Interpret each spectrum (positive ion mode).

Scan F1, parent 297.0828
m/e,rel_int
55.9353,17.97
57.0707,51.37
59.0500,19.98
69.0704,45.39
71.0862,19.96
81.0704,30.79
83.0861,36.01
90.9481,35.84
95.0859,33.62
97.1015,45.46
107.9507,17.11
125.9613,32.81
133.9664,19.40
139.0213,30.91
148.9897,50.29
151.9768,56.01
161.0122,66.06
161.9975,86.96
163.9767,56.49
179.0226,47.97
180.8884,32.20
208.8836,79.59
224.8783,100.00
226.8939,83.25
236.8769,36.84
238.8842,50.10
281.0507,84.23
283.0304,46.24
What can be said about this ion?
Low-mass fragments fit 95.0859 C7H11+, 83.0861 C6H11+, 81.0704 C6H9+, 71.0862 C5H11+, 69.0704 C5H9+, 59.0500 C3H7O+, 57.0707 C4H9+. Formula: undetermined. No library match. Retention time: 0.9 min.

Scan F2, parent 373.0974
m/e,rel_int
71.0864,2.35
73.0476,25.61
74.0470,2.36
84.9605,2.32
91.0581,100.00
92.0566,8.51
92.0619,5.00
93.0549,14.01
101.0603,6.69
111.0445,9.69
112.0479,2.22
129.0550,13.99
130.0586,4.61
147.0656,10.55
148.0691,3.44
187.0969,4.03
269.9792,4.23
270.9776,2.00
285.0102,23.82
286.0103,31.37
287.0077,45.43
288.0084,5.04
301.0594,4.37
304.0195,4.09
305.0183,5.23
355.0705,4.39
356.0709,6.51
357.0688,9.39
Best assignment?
Low-mass fragments fit 129.0550 C6H9O3+, 111.0445 C6H7O2+, 101.0603 C5H9O2+, 93.0549 C3H9O3+. Formula: undetermined. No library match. Retention time: 0.9 min.

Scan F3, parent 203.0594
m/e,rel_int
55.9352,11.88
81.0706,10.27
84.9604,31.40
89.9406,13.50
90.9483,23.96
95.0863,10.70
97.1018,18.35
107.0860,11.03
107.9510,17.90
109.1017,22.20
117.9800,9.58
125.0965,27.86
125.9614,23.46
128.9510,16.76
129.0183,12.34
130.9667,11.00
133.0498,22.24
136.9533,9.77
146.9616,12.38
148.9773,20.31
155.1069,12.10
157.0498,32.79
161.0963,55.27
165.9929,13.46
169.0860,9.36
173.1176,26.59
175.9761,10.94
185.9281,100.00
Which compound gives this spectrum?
Low-mass fragments fit 95.0863 C7H11+, 81.0706 C6H9+. Formula: undetermined. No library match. Retention time: 0.9 min.

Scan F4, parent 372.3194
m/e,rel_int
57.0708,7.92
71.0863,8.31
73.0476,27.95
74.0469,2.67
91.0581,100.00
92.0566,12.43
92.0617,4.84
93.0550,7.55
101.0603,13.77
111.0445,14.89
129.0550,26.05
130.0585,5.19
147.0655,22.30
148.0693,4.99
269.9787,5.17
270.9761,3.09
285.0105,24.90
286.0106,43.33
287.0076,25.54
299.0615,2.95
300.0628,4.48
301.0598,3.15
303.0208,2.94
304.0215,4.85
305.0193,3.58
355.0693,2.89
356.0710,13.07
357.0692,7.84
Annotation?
Low-mass fragments fit 111.0445 C6H7O2+, 101.0603 C5H9O2+, 93.0550 C3H9O3+, 71.0863 C5H11+, 57.0708 C4H9+. Formula: undetermined. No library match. Retention time: 0.9 min.

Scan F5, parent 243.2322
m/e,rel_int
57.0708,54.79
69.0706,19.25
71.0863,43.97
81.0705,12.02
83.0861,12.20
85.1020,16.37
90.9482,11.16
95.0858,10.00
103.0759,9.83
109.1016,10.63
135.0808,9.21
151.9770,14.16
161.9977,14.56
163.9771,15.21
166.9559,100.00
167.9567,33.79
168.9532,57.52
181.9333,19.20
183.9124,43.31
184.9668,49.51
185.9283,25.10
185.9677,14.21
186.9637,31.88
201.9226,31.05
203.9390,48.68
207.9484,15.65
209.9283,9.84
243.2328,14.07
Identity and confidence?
C15H31O2+; most likely C15H30O2 as [M+H]+. No structure assigned. Much of the strong signal is not assigned to this ion. Retention time: 0.9 min.

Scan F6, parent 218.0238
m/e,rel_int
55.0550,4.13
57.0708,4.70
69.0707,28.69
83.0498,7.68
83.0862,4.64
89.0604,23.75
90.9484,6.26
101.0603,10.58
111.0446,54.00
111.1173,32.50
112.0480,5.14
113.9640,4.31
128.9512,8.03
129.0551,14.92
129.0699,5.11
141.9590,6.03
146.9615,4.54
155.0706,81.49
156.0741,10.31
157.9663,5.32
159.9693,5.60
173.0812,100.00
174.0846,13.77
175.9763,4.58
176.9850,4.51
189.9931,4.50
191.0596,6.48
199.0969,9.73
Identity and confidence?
Low-mass fragments fit 129.0551 C6H9O3+, 111.0446 C6H7O2+, 101.0603 C5H9O2+, 83.0498 C5H7O+, 69.0707 C5H9+. Formula: undetermined. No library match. Retention time: 0.9 min.

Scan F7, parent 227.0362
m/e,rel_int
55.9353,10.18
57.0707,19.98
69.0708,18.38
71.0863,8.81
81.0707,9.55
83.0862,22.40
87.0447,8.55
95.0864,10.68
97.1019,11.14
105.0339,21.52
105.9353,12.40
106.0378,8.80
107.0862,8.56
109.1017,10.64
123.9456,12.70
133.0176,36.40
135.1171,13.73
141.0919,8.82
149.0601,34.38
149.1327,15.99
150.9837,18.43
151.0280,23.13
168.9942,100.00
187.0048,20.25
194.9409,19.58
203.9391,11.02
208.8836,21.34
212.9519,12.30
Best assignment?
Low-mass fragments fit 107.0862 C8H11+, 87.0447 C4H7O2+, 81.0707 C6H9+, 57.0707 C4H9+. Formula: undetermined. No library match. Retention time: 0.9 min.

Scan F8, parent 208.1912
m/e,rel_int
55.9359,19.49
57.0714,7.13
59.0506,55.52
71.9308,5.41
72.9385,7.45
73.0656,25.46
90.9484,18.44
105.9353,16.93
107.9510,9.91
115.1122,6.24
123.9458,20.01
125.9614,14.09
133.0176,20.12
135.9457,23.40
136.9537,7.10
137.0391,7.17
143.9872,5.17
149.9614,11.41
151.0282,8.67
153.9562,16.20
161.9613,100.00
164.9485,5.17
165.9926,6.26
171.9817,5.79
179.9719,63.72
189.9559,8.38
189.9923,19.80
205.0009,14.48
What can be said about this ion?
C10H26NO3+; most likely C10H22O3 as [M+NH4]+. No structure assigned. Much of the strong signal is not assigned to this ion. Retention time: 0.9 min.

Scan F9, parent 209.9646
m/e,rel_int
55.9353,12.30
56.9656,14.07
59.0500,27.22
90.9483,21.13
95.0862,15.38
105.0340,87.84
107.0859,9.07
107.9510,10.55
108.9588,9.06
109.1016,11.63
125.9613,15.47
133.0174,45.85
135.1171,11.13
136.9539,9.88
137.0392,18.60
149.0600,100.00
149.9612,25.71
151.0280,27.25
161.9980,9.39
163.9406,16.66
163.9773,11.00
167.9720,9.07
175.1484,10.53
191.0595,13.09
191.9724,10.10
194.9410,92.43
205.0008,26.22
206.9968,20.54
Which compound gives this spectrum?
Formula: undetermined. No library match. Retention time: 0.9 min.

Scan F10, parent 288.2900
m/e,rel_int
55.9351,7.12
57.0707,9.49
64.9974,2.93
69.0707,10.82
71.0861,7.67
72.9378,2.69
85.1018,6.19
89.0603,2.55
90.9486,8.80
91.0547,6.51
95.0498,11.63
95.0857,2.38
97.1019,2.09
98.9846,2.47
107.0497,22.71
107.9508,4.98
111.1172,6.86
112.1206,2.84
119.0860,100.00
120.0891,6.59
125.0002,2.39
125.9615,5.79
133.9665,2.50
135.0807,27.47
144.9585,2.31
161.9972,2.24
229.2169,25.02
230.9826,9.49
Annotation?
C17H38NO2+; most likely C17H34O2 as [M+NH4]+. No structure assigned. Retention time: 0.9 min.

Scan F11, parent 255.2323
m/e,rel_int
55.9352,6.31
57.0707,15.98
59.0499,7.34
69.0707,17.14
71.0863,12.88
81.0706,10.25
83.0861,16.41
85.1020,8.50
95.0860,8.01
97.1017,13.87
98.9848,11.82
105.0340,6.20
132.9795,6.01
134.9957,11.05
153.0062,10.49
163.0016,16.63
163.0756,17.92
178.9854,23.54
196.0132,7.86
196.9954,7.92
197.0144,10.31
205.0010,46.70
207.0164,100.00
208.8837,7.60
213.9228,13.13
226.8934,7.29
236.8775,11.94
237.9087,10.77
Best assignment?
C16H31O2+; most likely C16H30O2 as [M+H]+. No structure assigned. Much of the strong signal is not assigned to this ion. Retention time: 0.9 min.

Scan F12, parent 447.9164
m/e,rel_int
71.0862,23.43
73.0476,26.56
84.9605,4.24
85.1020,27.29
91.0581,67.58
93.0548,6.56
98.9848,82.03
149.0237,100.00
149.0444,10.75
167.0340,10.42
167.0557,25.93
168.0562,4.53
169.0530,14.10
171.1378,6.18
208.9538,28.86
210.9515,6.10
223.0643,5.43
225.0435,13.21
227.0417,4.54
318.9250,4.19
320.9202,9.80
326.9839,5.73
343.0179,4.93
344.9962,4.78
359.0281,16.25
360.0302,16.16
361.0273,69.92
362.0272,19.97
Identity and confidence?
Low-mass fragments fit 93.0548 C3H9O3+, 85.1020 C6H13+, 71.0862 C5H11+. Formula: undetermined. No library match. Retention time: 0.9 min.

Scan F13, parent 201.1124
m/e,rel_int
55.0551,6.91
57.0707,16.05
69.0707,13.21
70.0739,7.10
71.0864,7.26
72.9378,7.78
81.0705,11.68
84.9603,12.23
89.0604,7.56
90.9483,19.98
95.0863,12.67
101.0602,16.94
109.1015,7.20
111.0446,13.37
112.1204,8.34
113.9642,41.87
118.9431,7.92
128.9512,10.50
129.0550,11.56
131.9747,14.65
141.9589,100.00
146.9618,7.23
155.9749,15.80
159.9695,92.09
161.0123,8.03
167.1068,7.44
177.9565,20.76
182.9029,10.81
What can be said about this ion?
Best ion formula, uncertain: C10H17O4+. Much of the strong signal is not assigned to this ion. Retention time: 0.9 min.

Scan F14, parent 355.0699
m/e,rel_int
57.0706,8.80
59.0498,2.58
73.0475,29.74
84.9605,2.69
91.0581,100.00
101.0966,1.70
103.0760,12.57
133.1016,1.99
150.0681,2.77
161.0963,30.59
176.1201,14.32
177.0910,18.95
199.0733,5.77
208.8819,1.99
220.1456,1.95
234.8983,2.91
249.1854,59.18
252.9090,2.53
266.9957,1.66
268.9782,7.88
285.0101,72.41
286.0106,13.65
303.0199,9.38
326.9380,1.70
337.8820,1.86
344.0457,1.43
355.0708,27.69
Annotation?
Low-mass fragments fit 103.0760 C5H11O2+, 57.0706 C4H9+. Formula: undetermined. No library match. Retention time: 0.9 min.

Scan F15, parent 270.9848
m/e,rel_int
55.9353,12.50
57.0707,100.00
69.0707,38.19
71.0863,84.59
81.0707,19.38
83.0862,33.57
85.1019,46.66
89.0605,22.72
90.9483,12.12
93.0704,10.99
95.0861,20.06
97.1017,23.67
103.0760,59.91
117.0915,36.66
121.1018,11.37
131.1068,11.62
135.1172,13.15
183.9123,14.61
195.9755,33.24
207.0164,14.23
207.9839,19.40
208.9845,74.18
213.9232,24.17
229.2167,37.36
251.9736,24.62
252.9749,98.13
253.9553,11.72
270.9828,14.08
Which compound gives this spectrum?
Mass differences fit H2O to 252.9749. Low-mass fragments fit 69.0707 C5H9+, 57.0707 C4H9+. Formula: undetermined. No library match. Retention time: 0.9 min.

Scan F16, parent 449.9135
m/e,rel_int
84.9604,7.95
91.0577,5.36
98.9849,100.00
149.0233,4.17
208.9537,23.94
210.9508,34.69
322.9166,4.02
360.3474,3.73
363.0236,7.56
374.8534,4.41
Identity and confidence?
Likely inorganic or metal-containing ion. Retention time: 0.9 min.

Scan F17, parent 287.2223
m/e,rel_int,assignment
55.9352,3.99,
57.0706,14.66,C4H9+
63.0005,15.21,
64.9974,12.73,
69.0707,60.45,C5H9+
71.0500,3.24,
71.0863,15.94,C5H11+
81.0706,4.57,C6H9+
83.0862,4.36,C6H11+
84.9604,3.84,
90.9483,9.44,
95.0497,4.87,C6H7O+
97.0053,3.43,
98.9848,22.63,
107.0496,24.54,C7H7O+
111.1174,100.00,C8H15+
112.1209,3.81,
113.0602,4.07,C6H9O2+
119.0860,94.43,C9H11+
125.0000,15.88,
135.0808,32.13,C9H11O+
149.9614,3.36,
160.9767,20.31,
161.9974,4.61,
162.9738,10.93,
177.0677,51.81,
224.9656,16.96,
229.2165,29.91,C14H29O2+
Identity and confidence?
C16H31O4+; most likely C16H30O4 as [M+H]+. No structure assigned. Retention time: 0.9 min.

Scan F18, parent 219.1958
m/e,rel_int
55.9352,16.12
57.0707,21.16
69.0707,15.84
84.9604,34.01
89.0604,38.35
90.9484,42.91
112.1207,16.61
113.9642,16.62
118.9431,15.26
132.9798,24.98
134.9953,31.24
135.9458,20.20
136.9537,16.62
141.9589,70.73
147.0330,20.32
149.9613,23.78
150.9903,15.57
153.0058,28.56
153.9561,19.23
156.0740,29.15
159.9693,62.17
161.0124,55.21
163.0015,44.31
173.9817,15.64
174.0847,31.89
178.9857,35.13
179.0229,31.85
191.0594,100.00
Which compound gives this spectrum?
Best ion formula, uncertain: C12H27O3+. Much of the strong signal is not assigned to this ion. Retention time: 0.9 min.

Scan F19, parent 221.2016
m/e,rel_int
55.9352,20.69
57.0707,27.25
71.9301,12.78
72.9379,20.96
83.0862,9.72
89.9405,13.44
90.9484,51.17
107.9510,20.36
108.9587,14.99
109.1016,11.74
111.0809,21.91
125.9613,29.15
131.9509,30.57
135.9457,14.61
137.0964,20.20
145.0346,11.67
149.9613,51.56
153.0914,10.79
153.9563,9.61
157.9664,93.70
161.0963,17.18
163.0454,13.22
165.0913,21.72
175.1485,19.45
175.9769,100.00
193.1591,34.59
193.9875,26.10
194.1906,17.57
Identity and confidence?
Best ion formula, uncertain: C14H25N2+. Much of the strong signal is not assigned to this ion. Retention time: 0.9 min.

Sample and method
Source given for the study: environmental samples
Run details: material: fracking fluid; method: amino acid targeted analysis
Title: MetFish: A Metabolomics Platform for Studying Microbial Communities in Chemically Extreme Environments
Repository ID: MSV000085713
